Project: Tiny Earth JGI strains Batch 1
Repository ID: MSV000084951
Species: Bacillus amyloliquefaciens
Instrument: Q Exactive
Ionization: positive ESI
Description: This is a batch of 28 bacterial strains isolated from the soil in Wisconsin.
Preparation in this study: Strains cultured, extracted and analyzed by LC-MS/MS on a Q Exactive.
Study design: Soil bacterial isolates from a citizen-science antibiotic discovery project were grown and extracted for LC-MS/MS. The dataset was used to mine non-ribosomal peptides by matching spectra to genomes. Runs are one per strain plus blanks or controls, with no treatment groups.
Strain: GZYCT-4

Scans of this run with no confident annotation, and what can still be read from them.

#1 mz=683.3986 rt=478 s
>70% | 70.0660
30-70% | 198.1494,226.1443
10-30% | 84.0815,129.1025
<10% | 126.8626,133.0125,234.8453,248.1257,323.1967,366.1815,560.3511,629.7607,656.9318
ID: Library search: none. No confident formula. Small ions: 129.1025 C6H13N2O+, 84.0815 C5H10N+.

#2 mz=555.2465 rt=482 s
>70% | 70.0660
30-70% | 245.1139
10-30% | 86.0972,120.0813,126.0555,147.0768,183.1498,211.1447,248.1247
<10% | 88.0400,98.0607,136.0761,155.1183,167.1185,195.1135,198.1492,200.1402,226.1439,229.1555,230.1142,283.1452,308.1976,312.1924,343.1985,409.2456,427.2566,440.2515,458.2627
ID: Best ion formula, uncertain: C28H35N4O8+. (p = 0.80).
Annotated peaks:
m/z 70.0660 C4H8N+
m/z 86.0972 C5H12N+
m/z 98.0607 C5H8NO+
m/z 120.0813 C8H10N+
m/z 126.0555 C6H8NO2+
m/z 136.0761 C8H10NO+
m/z 147.0768 C5H11N2O3+
m/z 167.1185 C9H15N2O+
m/z 183.1498 C10H19N2O+
m/z 195.1135 C10H15N2O2+
m/z 198.1492 C11H20NO2+
m/z 211.1447 C11H19N2O2+
m/z 226.1439 C12H20NO3+
m/z 229.1555 C11H21N2O3+
m/z 245.1139 C10H17N2O5+
m/z 248.1247 C9H18N3O5+
m/z 283.1452 C17H19N2O2+
m/z 308.1976 C16H26N3O3+
m/z 312.1924 C15H26N3O4+
m/z 343.1985 C15H27N4O5+

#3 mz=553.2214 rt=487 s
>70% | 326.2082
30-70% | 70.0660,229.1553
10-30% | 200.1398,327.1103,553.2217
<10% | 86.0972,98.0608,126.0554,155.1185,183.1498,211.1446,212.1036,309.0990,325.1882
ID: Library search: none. No confident formula. Small ions: 126.0554 C6H8NO2+, 86.0972 C5H12N+.

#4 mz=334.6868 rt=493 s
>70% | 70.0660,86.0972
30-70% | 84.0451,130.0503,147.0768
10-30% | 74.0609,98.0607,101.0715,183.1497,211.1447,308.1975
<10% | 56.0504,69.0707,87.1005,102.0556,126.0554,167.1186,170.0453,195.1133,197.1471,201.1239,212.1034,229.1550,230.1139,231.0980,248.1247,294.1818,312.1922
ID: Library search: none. No confident formula. Small ions: 130.0503 C5H8NO3+, 126.0554 C6H8NO2+, 102.0556 C4H8NO2+, 101.0715 C4H9N2O+, 98.0607 C5H8NO+, 86.0972 C5H12N+, 84.0451 C4H6NO+.

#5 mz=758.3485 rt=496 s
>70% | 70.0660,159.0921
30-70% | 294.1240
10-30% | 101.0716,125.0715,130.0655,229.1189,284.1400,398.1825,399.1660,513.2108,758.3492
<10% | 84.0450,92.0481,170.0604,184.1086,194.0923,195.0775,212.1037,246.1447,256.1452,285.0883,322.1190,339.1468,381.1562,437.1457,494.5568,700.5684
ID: Likely formula C34H47N9O11 ([M+H]+, ion C34H48N9O11+). (p = 0.71).
Annotated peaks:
m/z 70.0660 C4H8N+
m/z 84.0450 C4H6NO+
m/z 101.0716 C4H9N2O+
m/z 125.0715 C6H9N2O+
m/z 130.0655 C9H8N+
m/z 159.0921 C10H11N2+
m/z 170.0604 C11H8NO+
m/z 184.1086 C8H14N3O2+
m/z 194.0923 C9H12N3O2+
m/z 195.0775 C9H11N2O3+
m/z 212.1037 C9H14N3O3+
m/z 229.1189 C10H17N2O4+
m/z 256.1452 C15H18N3O+
m/z 284.1400 C16H18N3O2+
m/z 285.0883 C15H13N2O4+
m/z 294.1240 C17H16N3O2+
m/z 322.1190 C18H16N3O3+
m/z 339.1468 C18H19N4O3+
m/z 398.1825 C19H28NO8+
m/z 399.1660 C19H27O9+
m/z 437.1457 C21H25O10+
m/z 758.3492 C34H48N9O11+ precursor

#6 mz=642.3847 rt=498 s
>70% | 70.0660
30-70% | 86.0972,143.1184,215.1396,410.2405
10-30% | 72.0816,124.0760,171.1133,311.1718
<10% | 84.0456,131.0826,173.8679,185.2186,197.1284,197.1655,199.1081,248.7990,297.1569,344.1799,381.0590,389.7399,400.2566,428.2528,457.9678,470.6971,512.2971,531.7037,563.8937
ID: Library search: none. No confident formula. Small ions: 171.1133 C8H15N2O2+, 143.1184 C7H15N2O+, 124.0760 C7H10NO+, 86.0972 C5H12N+, 72.0816 C4H10N+.

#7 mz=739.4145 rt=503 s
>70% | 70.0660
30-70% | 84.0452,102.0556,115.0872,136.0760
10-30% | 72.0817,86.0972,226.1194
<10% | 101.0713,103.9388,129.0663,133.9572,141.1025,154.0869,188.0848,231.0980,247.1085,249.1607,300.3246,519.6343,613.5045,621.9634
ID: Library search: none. No confident formula. Small ions: 136.0760 C8H10NO+, 115.0872 C5H11N2O+, 102.0556 C4H8NO2+, 86.0972 C5H12N+, 84.0452 C4H6NO+.

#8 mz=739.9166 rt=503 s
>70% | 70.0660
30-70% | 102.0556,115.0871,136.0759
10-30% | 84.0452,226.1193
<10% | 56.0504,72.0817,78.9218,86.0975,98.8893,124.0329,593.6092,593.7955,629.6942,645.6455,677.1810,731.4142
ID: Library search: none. No confident formula. Small ions: 136.0759 C8H10NO+, 115.0871 C5H11N2O+, 102.0556 C4H8NO2+, 84.0452 C4H6NO+.

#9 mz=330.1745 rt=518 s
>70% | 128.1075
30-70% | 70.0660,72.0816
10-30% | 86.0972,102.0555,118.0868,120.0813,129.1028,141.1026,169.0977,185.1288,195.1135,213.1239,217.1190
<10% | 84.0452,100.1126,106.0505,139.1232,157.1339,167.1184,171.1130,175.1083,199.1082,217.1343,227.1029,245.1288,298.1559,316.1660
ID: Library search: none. No confident formula. Small ions: 141.1026 C7H13N2O+, 139.1232 C8H15N2+, 129.1028 C6H13N2O+, 128.1075 C7H14NO+, 120.0813 C8H10N+, 118.0868 C5H12NO2+, 106.0505 C3H8NO3+, 102.0555 C4H8NO2+, 100.1126 C6H14N+, 86.0972 C5H12N+, 84.0452 C4H6NO+.

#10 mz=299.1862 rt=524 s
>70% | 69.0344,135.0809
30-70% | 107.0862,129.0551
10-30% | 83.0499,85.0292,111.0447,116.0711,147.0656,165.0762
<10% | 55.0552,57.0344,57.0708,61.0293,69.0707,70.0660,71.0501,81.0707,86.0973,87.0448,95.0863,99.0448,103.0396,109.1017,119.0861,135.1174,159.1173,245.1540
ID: Best ion formula, uncertain: C16H27O5+. This spectrum alone may not be enough to confirm it. (p = 0.68).
Annotated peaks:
m/z 55.0552 C4H7+
m/z 57.0344 C3H5O+
m/z 61.0293 C2H5O2+
m/z 69.0344 C4H5O+
m/z 71.0501 C4H7O+
m/z 83.0499 C5H7O+
m/z 85.0292 C4H5O2+
m/z 87.0448 C4H7O2+
m/z 95.0863 C7H11+
m/z 99.0448 C5H7O2+
m/z 103.0396 C4H7O3+
m/z 107.0862 C8H11+
m/z 109.1017 C8H13+
m/z 111.0447 C6H7O2+
m/z 129.0551 C6H9O3+
m/z 135.0809 C9H11O+
m/z 147.0656 C6H11O4+
m/z 165.0762 C6H13O5+

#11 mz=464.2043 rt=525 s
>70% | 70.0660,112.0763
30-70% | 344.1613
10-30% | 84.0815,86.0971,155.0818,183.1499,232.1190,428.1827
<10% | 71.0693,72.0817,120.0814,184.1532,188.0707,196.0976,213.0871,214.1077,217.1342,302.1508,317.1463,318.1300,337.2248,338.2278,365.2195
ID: Best ion formula, uncertain: C22H30N3O8+. (p = 0.51).
Annotated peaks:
m/z 70.0660 C4H8N+
m/z 84.0815 C5H10N+
m/z 86.0971 C5H12N+
m/z 112.0763 C6H10NO+
m/z 120.0814 C8H10N+
m/z 155.0818 C7H11N2O2+
m/z 183.1499 C10H19N2O+
m/z 217.1342 C13H17N2O+
m/z 232.1190 C10H18NO5+
m/z 302.1508 C16H20N3O3+
m/z 344.1613 C18H22N3O4+
m/z 428.1827 C22H26N3O6+ (loss of 2 H2O)

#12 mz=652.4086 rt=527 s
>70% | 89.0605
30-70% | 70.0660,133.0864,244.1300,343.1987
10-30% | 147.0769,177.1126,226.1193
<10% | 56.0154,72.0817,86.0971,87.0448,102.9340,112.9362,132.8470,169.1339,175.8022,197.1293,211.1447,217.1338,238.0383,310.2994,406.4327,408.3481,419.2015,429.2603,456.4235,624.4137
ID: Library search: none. No confident formula. Small ions: 169.1339 C9H17N2O+, 147.0769 C5H11N2O3+, 133.0864 C6H13O3+, 89.0605 C4H9O2+, 87.0448 C4H7O2+, 86.0971 C5H12N+.

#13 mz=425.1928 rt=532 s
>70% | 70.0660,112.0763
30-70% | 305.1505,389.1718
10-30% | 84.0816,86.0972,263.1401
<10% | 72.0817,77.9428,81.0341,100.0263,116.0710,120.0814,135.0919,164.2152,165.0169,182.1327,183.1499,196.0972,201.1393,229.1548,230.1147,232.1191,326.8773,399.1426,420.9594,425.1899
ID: Likely formula C20H28N2O8 ([M+H]+, ion C20H29N2O8+). (p = 0.73).
Chance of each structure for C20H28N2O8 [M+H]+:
12% O=C(O)C(Cc1ccccc1)NC(=O)C1CCCN1CC1(O)OC(CO)C(O)C1O (in silico)
4% O=C(O)C(Cc1ccccc1)NC(=O)C1CCCN1C1OC(CO)C(O)C(O)C1O (in silico)
84% not listed
Annotated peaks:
m/z 70.0660 C4H8N+
m/z 72.0817 C4H10N+
m/z 81.0341 C5H5O+
m/z 84.0816 C5H10N+
m/z 86.0972 C5H12N+
m/z 112.0763 C6H10NO+
m/z 116.0710 C5H10NO2+
m/z 135.0919 C8H11N2+
m/z 229.1548 C11H21N2O3+
m/z 232.1191 C10H18NO5+
m/z 263.1401 C14H19N2O3+
m/z 305.1505 C16H21N2O4+
m/z 389.1718 C20H25N2O6+ (loss of 2 H2O)
m/z 425.1899 C20H29N2O8+ precursor

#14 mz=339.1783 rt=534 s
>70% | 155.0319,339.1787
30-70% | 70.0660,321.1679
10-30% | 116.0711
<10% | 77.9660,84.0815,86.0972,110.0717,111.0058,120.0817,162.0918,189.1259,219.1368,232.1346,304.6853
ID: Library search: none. No confident formula. Losses from the precursor: H2O to 321.1679. Small ions: 120.0817 C8H10N+, 116.0711 C5H10NO2+, 110.0717 C5H8N3+, 86.0972 C5H12N+, 84.0815 C5H10N+.

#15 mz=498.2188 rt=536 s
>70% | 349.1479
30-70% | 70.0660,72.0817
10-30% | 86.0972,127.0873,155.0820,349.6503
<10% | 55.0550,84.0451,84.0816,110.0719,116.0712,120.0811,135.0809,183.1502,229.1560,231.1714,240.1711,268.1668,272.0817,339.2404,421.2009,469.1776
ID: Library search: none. No confident formula. Small ions: 155.0820 C7H11N2O2+, 127.0873 C6H11N2O+, 116.0712 C5H10NO2+, 86.0972 C5H12N+.

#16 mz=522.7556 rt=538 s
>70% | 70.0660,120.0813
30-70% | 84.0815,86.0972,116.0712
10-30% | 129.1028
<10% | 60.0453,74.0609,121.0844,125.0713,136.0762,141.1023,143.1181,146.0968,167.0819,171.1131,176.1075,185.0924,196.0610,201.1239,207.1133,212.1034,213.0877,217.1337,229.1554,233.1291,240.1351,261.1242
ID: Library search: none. No confident formula. Small ions: 171.1131 C8H15N2O2+, 146.0968 C10H12N+, 136.0762 C8H10NO+, 129.1028 C6H13N2O+, 120.0813 C8H10N+, 116.0712 C5H10NO2+, 86.0972 C5H12N+, 84.0815 C5H10N+.

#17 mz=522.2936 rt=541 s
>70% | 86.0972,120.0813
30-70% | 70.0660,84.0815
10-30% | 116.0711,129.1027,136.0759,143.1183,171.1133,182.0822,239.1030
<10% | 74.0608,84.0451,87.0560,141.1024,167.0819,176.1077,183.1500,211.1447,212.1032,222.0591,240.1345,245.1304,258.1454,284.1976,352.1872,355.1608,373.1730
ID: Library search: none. No confident formula. Small ions: 171.1133 C8H15N2O2+, 143.1183 C7H15N2O+, 136.0759 C8H10NO+, 129.1027 C6H13N2O+, 120.0813 C8H10N+, 116.0711 C5H10NO2+, 86.0972 C5H12N+, 84.0815 C5H10N+.

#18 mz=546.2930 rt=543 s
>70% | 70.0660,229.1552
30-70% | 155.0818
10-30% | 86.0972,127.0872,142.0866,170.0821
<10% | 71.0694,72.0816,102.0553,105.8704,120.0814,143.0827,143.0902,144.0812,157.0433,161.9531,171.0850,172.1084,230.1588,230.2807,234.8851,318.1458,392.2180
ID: Likely formula C27H39N5O7 ([M+H]+, ion C27H40N5O7+). (p = 0.80).
Annotated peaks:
m/z 70.0660 C4H8N+
m/z 86.0972 C5H12N+
m/z 120.0814 C8H10N+
m/z 127.0872 C6H11N2O+
m/z 142.0866 C7H12NO2+
m/z 155.0818 C7H11N2O2+
m/z 170.0821 C8H12NO3+
m/z 172.1084 C7H14N3O2+
m/z 229.1552 C11H21N2O3+
m/z 318.1458 C16H20N3O4+

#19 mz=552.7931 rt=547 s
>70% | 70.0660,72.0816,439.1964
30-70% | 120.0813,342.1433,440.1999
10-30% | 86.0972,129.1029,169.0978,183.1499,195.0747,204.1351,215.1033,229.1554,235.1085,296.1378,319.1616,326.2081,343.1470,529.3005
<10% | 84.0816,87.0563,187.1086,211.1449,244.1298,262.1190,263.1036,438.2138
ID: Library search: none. No confident formula. Small ions: 169.0978 C8H13N2O2+, 129.1029 C6H13N2O+, 120.0813 C8H10N+, 86.0972 C5H12N+, 84.0816 C5H10N+.
